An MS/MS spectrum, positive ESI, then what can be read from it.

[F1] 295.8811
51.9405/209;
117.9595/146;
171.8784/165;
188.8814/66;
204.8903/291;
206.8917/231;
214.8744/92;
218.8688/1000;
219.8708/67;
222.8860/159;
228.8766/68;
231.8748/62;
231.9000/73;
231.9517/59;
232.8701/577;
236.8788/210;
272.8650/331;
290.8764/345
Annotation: Reads as inorganic or metal-containing ion. Elutes at 710 s.

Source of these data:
Organism or sample type: Mus musculus
Acquired on: Q Exactive
Run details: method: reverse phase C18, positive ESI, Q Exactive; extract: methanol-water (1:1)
Data set: ABX 3D Mouse Plates 1-16
Tags: 3DMouse
